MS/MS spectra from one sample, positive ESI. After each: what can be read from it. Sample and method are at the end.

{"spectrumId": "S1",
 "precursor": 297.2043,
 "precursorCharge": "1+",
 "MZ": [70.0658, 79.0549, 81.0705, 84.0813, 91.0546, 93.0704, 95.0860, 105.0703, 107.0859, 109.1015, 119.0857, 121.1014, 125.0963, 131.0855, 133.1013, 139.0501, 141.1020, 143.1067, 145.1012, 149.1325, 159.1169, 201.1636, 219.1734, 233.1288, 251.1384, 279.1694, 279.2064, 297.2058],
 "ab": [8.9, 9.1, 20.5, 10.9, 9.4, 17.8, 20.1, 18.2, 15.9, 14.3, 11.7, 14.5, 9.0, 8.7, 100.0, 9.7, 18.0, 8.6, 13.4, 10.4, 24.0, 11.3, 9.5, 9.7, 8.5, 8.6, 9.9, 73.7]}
Small ions: 133.1013 C10H13+, 121.1014 C9H13+, 95.0860 C7H11+, 93.0704 C7H9+, 81.0705 C6H9+. It comes off at 8.9 min.

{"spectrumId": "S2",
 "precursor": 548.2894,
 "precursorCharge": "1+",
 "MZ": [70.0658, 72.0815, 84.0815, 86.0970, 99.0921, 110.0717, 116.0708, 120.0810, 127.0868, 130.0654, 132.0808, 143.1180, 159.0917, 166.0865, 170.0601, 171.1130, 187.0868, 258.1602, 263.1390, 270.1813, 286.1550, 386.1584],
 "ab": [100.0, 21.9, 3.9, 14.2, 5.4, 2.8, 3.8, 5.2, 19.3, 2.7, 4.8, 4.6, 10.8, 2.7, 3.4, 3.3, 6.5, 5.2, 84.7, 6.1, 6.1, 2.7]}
Small ions: 159.0917 C10H11N2+, 127.0868 C6H11N2O+, 120.0810 C8H10N+, 99.0921 C5H11N2+, 86.0970 C5H12N+. It comes off at 8.7 min.

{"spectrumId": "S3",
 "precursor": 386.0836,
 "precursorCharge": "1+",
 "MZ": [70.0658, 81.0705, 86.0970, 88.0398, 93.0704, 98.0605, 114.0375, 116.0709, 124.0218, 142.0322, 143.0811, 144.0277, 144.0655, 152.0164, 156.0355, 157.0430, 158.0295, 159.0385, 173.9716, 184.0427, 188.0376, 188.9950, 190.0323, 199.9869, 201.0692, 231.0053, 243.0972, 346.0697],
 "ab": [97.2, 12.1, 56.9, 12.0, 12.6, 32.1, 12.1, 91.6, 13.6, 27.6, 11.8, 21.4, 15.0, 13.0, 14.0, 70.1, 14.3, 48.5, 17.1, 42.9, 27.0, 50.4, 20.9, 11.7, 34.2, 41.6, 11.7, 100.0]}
Small ions: 144.0655 C6H10NO3+, 116.0709 C5H10NO2+, 98.0605 C5H8NO+, 93.0704 C7H9+, 86.0970 C5H12N+. It comes off at 8.8 min.

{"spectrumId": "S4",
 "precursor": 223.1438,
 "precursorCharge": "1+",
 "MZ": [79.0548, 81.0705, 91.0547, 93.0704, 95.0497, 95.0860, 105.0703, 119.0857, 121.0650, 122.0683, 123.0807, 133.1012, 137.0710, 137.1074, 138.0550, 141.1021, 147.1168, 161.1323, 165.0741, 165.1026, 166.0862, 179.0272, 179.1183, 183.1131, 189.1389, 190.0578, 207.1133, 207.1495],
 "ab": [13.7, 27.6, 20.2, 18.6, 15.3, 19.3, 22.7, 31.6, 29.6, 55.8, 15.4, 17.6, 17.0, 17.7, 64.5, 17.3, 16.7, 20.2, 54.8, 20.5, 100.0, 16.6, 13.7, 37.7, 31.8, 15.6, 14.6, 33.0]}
Small ions: 138.0550 C7H8NO2+, 121.0650 C8H9O+, 119.0857 C9H11+, 105.0703 C8H9+, 81.0705 C6H9+. It comes off at 8.8 min.

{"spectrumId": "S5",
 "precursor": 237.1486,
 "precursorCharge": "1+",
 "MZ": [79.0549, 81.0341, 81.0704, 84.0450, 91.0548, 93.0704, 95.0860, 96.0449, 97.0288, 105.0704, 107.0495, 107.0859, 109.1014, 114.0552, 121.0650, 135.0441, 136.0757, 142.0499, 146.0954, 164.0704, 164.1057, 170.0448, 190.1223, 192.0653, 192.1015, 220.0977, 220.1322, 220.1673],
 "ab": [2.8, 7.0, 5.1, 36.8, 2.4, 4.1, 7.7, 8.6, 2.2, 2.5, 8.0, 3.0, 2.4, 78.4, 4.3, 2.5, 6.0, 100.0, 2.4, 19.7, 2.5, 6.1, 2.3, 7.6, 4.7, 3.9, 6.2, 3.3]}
Ion formula probably C14H21O3+. The call may need more than this one scan. Some main peaks are unassigned, so the spectrum may be mixed. It comes off at 8.7 min.

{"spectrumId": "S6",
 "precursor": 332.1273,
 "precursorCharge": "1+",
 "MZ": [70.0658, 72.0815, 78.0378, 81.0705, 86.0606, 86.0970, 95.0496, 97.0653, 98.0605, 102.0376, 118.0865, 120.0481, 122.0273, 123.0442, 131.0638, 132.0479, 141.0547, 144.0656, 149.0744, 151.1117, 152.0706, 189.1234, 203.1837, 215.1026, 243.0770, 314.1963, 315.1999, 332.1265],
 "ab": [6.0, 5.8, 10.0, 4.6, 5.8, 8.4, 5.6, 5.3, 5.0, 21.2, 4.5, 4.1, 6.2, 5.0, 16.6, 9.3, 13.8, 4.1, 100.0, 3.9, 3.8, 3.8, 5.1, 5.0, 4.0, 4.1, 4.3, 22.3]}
Ion formula probably C21H18NO3+. This scan alone may not settle the call. Some main peaks are unassigned, so the spectrum may be mixed. It comes off at 8.7 min.

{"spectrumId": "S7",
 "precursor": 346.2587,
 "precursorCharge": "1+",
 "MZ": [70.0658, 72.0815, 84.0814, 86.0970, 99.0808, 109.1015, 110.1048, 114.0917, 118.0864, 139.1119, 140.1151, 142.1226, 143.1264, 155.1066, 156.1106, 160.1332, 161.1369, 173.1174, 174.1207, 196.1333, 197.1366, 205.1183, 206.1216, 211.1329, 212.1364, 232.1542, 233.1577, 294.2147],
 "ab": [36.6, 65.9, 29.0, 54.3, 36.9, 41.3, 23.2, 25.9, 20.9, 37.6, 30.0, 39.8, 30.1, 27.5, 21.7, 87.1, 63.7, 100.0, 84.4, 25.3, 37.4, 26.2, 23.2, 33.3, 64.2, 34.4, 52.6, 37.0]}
Ion formula probably C18H36NO5+. Estimated probability 0.78. It comes off at 8.6 min.

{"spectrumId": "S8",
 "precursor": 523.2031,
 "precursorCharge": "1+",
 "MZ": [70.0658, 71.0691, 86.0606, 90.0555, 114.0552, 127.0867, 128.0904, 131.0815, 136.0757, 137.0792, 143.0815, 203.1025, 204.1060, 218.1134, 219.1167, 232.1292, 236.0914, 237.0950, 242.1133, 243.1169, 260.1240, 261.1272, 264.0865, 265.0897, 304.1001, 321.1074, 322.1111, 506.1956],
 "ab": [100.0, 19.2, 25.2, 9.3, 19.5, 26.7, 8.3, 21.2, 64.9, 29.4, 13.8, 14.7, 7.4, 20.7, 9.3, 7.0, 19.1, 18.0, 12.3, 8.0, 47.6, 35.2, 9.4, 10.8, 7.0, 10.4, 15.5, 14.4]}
Likely formula C23H30N4O10 ([M+H]+, ion C23H31N4O10+). Estimated probability 0.88. It comes off at 8.8 min.
Ranked candidates for C23H30N4O10 [M+H]+: O=C(O)CCC(=O)NC(Cc1ccc(O)cc1)C(=O)NCC(=O)N1CCCC1C(=O)NC(CO)C(=O)O (in silico) (18%); none of these (82%)

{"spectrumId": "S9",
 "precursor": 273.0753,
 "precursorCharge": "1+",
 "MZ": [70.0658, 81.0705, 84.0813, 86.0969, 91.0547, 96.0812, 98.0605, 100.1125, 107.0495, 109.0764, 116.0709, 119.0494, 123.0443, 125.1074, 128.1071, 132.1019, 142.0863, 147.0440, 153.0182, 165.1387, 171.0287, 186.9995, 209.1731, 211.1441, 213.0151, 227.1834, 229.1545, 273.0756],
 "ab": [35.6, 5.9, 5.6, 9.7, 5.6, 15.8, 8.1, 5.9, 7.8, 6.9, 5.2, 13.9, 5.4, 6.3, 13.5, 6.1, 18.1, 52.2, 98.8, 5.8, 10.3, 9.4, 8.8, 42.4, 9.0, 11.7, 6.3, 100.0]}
Small ions: 142.0863 C7H12NO2+, 128.1071 C7H14NO+, 98.0605 C5H8NO+, 96.0812 C6H10N+, 86.0969 C5H12N+. It comes off at 8.6 min.

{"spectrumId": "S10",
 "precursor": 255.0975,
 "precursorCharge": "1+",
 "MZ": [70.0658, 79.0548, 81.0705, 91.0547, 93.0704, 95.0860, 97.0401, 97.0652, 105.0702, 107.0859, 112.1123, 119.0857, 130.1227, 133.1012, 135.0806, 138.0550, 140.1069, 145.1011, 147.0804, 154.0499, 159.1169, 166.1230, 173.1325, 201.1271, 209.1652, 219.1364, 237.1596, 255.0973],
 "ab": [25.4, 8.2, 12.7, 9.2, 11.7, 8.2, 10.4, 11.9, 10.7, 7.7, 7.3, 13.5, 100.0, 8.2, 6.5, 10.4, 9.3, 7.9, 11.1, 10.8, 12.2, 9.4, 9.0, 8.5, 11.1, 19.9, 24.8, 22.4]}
Ion formula C11H15N2O5+; adduct and structure open. This scan alone may not settle the call. It comes off at 8.7 min.

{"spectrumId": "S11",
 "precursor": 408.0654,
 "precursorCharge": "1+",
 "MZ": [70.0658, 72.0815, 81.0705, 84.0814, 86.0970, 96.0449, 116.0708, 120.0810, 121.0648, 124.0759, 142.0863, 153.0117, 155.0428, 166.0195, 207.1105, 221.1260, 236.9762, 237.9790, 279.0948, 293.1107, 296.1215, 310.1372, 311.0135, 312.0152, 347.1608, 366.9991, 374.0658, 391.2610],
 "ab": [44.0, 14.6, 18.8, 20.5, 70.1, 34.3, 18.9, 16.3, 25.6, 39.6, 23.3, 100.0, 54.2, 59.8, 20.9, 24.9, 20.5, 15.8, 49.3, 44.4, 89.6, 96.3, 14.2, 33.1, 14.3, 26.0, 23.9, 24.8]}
Small ions: 142.0863 C7H12NO2+, 124.0759 C7H10NO+, 121.0648 C8H9O+, 96.0449 C5H6NO+, 86.0970 C5H12N+. It comes off at 8.8 min.

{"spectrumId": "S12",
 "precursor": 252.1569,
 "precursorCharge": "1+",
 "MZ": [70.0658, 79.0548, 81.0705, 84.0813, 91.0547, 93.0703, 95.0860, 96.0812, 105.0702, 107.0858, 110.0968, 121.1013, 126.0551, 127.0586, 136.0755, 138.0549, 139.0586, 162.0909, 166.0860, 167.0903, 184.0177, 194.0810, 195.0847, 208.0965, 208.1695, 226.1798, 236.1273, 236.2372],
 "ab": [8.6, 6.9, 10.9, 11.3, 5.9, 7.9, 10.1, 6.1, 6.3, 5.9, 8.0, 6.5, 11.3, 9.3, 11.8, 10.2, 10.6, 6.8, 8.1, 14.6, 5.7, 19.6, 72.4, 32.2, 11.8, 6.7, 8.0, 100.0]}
Ion formula C12H23NNaO3+; adduct and structure open. This ion alone may not settle the call. It comes off at 8.6 min.

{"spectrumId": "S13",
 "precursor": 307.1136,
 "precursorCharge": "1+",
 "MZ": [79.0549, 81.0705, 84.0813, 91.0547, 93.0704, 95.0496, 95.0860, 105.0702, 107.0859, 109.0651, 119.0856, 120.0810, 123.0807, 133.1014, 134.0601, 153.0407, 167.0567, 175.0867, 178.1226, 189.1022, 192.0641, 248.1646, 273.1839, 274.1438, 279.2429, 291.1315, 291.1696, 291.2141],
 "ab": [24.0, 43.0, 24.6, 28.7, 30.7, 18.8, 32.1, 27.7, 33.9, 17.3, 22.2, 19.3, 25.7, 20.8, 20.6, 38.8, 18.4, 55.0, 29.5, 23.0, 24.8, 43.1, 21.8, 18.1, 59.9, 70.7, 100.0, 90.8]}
Small ions: 107.0859 C8H11+, 105.0702 C8H9+, 95.0860 C7H11+, 93.0704 C7H9+, 91.0547 C7H7+. It comes off at 8.8 min.

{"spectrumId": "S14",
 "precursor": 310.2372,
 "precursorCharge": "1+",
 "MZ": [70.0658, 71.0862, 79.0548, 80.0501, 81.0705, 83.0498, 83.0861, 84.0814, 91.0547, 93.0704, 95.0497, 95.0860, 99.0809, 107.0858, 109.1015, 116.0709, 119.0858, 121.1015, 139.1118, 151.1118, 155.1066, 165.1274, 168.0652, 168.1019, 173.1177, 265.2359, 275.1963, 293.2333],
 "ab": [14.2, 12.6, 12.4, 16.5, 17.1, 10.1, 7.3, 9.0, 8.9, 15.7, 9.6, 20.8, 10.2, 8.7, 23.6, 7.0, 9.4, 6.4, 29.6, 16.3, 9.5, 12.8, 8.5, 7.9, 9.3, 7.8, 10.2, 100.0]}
Fragment formulas: 139.1118 C9H15O+, 109.1015 C8H13+. Ion formula probably C18H32NO3+. Estimated probability 0.63. It comes off at 8.8 min.

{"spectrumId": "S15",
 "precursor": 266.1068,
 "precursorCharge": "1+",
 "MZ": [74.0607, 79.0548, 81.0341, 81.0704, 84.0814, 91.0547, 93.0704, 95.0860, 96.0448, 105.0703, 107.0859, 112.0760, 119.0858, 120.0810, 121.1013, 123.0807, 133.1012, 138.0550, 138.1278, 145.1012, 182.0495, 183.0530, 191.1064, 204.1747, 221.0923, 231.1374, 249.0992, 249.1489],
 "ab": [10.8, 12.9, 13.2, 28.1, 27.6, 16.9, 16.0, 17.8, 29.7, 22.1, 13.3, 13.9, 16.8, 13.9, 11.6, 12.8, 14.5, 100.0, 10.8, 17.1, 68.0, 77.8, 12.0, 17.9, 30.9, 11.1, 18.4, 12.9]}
Ion formula probably C11H16N5OS+. The call may need more than this one scan. Estimated probability 0.76. It comes off at 8.9 min.
Ranked candidates for C11H15N5OS [M+H]+: CSc1nc(NCC=C(C)C)c2[nH]c(=O)[nH]c2n1 (in silico) (10%); none of these (90%)

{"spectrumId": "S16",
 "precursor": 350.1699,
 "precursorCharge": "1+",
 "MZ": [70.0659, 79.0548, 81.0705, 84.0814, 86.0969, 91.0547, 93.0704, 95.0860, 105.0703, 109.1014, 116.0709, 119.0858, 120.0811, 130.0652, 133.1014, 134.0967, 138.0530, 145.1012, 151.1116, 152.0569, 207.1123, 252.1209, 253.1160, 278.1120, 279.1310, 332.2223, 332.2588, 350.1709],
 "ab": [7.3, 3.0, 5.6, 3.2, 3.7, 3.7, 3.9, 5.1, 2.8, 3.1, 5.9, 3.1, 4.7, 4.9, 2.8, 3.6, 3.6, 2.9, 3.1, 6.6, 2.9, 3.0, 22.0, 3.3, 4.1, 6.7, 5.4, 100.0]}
Small ions: 130.0652 C9H8N+, 120.0811 C8H10N+, 116.0709 C5H10NO2+, 95.0860 C7H11+, 93.0704 C7H9+. It comes off at 9.0 min.

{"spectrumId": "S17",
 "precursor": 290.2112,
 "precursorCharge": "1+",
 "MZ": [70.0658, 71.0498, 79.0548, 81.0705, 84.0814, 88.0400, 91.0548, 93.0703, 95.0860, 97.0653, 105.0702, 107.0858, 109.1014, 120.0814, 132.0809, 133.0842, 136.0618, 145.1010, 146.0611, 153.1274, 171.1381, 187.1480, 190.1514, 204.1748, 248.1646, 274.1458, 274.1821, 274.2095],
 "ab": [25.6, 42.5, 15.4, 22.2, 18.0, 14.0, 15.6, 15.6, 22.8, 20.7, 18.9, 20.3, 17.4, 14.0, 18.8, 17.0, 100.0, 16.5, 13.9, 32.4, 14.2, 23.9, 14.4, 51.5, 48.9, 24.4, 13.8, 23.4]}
Ion formula probably C18H28NO2+. This ion alone may not settle the call. Estimated probability 0.76. It comes off at 8.7 min.

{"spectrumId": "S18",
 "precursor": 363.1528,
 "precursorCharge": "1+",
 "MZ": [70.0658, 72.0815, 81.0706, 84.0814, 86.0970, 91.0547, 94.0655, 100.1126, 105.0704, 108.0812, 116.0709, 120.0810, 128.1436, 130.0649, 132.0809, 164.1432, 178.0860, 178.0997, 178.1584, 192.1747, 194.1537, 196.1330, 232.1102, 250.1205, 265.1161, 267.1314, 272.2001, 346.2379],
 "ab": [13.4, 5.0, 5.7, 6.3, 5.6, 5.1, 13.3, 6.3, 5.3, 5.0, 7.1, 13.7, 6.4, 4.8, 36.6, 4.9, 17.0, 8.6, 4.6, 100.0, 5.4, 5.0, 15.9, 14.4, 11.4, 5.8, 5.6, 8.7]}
Small ions: 132.0809 C9H10N+, 128.1436 C8H18N+, 120.0810 C8H10N+, 116.0709 C5H10NO2+, 94.0655 C6H8N+. It comes off at 8.9 min.

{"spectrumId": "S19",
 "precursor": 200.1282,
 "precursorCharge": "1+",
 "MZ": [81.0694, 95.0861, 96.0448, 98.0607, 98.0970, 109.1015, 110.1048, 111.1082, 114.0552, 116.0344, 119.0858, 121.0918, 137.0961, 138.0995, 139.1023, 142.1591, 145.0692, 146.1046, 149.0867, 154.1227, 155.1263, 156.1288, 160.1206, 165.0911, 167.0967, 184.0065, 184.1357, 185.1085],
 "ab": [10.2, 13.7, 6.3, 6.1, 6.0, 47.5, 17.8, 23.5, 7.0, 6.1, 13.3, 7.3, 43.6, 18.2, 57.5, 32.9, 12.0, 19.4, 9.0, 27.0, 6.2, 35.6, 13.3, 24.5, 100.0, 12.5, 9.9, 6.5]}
Ion formula C10H18NO3+; adduct and structure open. Some main peaks are unassigned, so the spectrum may be mixed. It comes off at 8.7 min.

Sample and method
Organism or sample type: Streptomyces clavuligerus
MS platform: Q Exactive
Sample: extract: methanol; genotype: nocE overexpression
Project: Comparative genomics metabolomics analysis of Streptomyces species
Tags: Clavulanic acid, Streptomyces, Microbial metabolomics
